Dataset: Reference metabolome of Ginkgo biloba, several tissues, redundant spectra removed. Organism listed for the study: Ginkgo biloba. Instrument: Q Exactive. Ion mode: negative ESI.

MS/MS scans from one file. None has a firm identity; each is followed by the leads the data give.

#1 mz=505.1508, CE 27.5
461.1613	100	C27H25O7-
505.1493	43	C28H25O9- precursor
96.9587	30
446.1377	26	C26H22O7-•
461.0899	22	C25H17O9-
109.0283	18
487.1389	17	C28H23O8-
475.1328	13
161.0234	12
431.1138	11	C25H19O7-
Call: Tentative composition C28H25O9-.

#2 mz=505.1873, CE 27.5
121.0282	100
487.1765	96	C29H27O7-
475.1763	61	C28H27O7-
96.9587	32
311.0925	28	C18H15O5-
445.1648	26	C27H25O6-
457.1757	25
296.0696	20	C17H12O5-•
281.0462	19	C16H9O5-
472.1538	15	C28H24O7-•
Call: Tentative composition C29H29O8-.

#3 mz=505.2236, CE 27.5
391.1555	100	C24H23O5-
505.2239	73	C30H33O7- precursor
461.2334	17	C29H33O5-
363.1606	9	C23H23O4-
123.0439	7
245.1179	7	C15H17O3-
319.0996	7
406.1426	7
259.0975	6	C15H15O4-
325.1826	6
Call: Tentative composition C30H33O7-.

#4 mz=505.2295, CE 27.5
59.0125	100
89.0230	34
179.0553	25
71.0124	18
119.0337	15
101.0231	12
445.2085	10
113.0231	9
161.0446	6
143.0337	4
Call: Tentative composition C23H37O12-. The call may need more than this one scan.

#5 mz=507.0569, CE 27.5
419.0777	100	C23H15O8-
463.0677	23	C24H15O10-
339.0664	19
401.0671	19	C23H13O7-
507.0571	17	C25H15O12- precursor
249.0558	15	C16H9O3-
109.0281	9
357.0774	9	C22H13O5-
237.0557	6	C15H9O3-
311.0558	6	C17H11O6-
Call: Ion C25H15O12-, likely [M-H]- of C25H16O12; structure open.
Possible structures for C25H16O12 [M-H]- (probability): Rubromycin CA1, COc1cc(O)c2c(c1O)C(=O)C1=C(CC3(CCc4cc5cc(C(=O)O)oc(=O)c5c(O)c4O3)O1)C2=O 0.46 | 3,4-bis(2,3-dicarboxyphenyl)-5-methylphthalic acid, Cc1cc(C(=O)O)c(C(=O)O)c(-c2cccc(C(=O)O)c2C(=O)O)c1-c1cccc(C(=O)O)c1C(=O)O 0.04 | not listed 0.50

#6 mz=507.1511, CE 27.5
327.0875	100	C18H15O6-
315.0876	74	C17H15O6-
297.0407	28	C16H9O6-
241.0504	28	C14H9O4-
312.0641	24	C17H12O6-•
253.0506	15	C15H9O4-
256.0741	13	C15H12O4-•
225.0553	12	C14H9O3-
300.0639	12	C16H12O6-•
296.0691	10	C17H12O5-•
Call: Tentatively Pomegralignan, COc1cc(C2Oc3c(OC)cc(C(=O)OC4OC(CO)C(O)C(O)C4O)cc3C2CO)ccc1O or a related isomer (C24H28O12, [M-H]-).

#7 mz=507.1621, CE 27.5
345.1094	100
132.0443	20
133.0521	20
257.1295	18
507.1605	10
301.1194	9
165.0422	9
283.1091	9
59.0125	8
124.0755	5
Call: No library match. No confident formula. Precursor loses C6H10O5 to 345.1094. Fragments with one fitting formula: 165.0422 C6H5N4O2-, 133.0521 C6H5N4-.

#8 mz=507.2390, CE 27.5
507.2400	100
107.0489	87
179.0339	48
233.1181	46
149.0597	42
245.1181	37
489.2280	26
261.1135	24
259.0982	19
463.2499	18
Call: Tentative composition C30H35O7-.

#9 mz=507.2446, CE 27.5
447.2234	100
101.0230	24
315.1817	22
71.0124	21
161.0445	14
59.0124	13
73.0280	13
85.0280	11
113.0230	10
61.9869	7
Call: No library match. No confident formula. Precursor loses C2H4O2 to 447.2234.

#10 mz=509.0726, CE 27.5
271.0250	100
509.0725	61	C25H17O12- precursor
421.0934	42	C23H17O8-
295.0612	28	C17H11O5-
243.0297	18	C13H7O5-
283.0609	16	C16H11O5-
403.0822	15	C23H15O7-
242.0221	12
149.0596	10
256.0381	8
Call: Tentative composition C25H17O12-.

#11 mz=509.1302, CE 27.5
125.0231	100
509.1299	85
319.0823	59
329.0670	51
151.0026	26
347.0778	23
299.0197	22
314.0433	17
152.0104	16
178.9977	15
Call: Ion C23H25O13-, likely [M-H]- of C23H26O13; structure open.

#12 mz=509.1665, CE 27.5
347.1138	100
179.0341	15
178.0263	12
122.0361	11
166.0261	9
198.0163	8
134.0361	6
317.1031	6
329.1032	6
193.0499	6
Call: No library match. No confident formula. Precursor loses C6H10O5 to 347.1138. Fragments with one fitting formula: 166.0261 C6H4N3O3-, 122.0361 C5H4N3O-.

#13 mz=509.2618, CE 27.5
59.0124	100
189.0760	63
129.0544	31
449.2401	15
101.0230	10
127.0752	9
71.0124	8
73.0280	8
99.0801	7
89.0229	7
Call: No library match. Tentative formulas, best first: C24H37N4O8- 0.13.

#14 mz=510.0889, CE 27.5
447.0934	100
300.0276	69	C15H8O7-•
301.0353	49	C15H9O7-
271.0250	36
255.0298	17
61.9869	13
151.0025	11
448.0967	8
243.0294	6	C13H7O5-
178.9981	5
Call: Tentative composition C21H20NO14-.

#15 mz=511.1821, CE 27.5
467.1922	100	C23H31O10-
59.0124	32
425.1821	19	C21H29O9-
71.0124	18
85.0280	13
101.0230	13
263.1287	12	C15H19O4-
113.0230	8
73.0281	7
61.9869	6
Call: Ion C24H31O12-, likely [M-H]- of C24H32O12; structure open. Class: Prenol lipids.

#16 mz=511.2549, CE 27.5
305.2123	100	C19H29O3-
511.2548	97	C26H39O10- precursor
349.2022	91	C20H29O5-
88.9866	61
275.2019	22	C18H27O2-
163.0755	20
262.1576	20	C16H22O3-•
150.0675	17
232.1467	13	C15H20O2-•
273.1863	13	C18H25O2-
Call: Ion C26H39O10-, likely [M-H]- of C26H40O10; structure open.

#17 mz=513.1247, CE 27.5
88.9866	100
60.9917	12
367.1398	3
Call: Tentative composition C22H25O14-.

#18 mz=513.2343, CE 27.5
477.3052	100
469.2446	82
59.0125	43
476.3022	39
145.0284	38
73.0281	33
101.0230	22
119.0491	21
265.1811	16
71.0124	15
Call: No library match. No confident formula. Precursor loses CO2 to 469.2446.

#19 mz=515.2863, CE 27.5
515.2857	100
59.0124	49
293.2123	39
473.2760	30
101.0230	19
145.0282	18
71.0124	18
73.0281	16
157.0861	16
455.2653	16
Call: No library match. No confident formula. Precursor loses C2H2O to 473.2760, C2H4O2 to 455.2653.

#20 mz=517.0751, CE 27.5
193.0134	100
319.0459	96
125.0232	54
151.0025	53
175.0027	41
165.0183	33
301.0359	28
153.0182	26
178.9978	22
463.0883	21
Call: Ion C21H22ClO13-, likely [M+Cl]- of C21H22O13; structure open.

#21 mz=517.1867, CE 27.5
473.1970	100	C29H29O6-
517.1863	62	C30H29O8- precursor
345.0769	29	C21H13O5-
445.2008	21
388.1309	19	C24H20O5-•
429.2077	17	C28H29O4-
489.1917	14	C29H29O7-
317.0811	12
152.9945	11
461.1594	10
Call: Tentative composition C30H29O8-.

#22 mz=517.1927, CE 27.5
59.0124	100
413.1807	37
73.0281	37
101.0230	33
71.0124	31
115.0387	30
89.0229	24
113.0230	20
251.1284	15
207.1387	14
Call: Ion C23H33O13-, likely [M-H]- of C23H34O13; structure open.

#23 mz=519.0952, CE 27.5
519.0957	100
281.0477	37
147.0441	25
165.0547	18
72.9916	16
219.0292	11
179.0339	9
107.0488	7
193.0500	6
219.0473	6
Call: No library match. Tentative formulas, best first: C23H18F3N4O5S- 0.24.

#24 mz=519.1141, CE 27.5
519.1144	100	C24H23O13- precursor
271.0249	47
314.0435	45	C16H10O7-•
243.0297	45	C13H7O5-
285.0405	29	C15H9O6-
270.0168	14
257.0457	13	C14H9O5-
242.0219	12
299.0199	10
286.0478	8	C15H10O6-•
Call: Tentatively isorhamnetin 3-(6''-acetylgalactoside), COc1cc(-c2oc3cc(O)cc(O)c3c(=O)c2OC2OC(COC(C)=O)C(O)C(O)C2O)ccc1O or a related isomer (C24H24O13, [M-H]-). Class: Flavonoids.
Possible structures for C24H24O13 [M-H]- (probability): isorhamnetin 3-(6''-acetylgalactoside), COc1cc(-c2oc3cc(O)cc(O)c3c(=O)c2OC2OC(COC(C)=O)C(O)C(O)C2O)ccc1O 0.35 | not listed 0.65

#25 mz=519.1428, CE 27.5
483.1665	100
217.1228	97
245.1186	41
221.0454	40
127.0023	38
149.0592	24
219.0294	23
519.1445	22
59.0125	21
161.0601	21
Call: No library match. No confident formula. Precursor loses HCl to 483.1665.

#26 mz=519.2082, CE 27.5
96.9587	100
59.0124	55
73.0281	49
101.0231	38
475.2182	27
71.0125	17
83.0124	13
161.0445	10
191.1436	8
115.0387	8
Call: Ion C23H35O13-, likely [M-H]- of C23H36O13; structure open.

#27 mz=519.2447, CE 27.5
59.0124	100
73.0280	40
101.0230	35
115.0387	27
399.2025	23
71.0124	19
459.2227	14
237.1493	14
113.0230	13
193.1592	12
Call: Tentative composition C24H39O12-. The call may need more than this one scan.

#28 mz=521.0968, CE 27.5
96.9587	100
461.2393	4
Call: Likely inorganic or metal-containing ion.

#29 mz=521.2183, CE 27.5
521.2181	100	C30H33O8- precursor
503.2086	28	C30H31O7-
59.0125	20
461.2391	9
475.2124	8	C29H31O6-
401.1386	8	C25H21O5-
485.1969	7	C30H29O6-
457.2021	5	C29H29O5-
473.1989	5	C29H29O6-
390.1478	5	C24H22O5-•
Call: Tentative composition C30H33O8-.

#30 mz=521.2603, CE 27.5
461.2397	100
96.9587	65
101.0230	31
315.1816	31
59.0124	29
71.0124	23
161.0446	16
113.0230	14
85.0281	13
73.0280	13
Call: Tentative composition C24H41O12-. The call may need more than this one scan.

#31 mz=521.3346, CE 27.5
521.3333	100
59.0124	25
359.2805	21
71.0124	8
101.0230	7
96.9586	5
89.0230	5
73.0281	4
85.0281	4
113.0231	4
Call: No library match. Tentative formulas, best first: C27H45N4O6- 0.41.

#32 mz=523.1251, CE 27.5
523.1251	100	C27H23O11- precursor
299.0561	44	C16H11O6-
96.9586	35
284.0329	25	C15H8O6-•
134.0361	21
463.2181	16
313.0720	16	C17H13O6-
329.0668	15	C17H13O7-
256.0375	14	C14H8O5-•
193.0504	12	C10H9O4-
Call: Tentative composition C27H23O11-.

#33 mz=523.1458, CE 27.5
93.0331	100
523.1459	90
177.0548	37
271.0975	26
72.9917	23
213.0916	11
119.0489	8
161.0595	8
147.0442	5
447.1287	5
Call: Ion C24H27O13-, likely [M-H]- of C24H28O13; structure open.

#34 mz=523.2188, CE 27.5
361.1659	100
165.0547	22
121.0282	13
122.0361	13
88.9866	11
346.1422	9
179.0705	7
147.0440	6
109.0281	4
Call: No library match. No confident formula. Precursor loses C6H10O5 to 361.1659. Fragments with one fitting formula: 122.0361 C5H4N3O-.
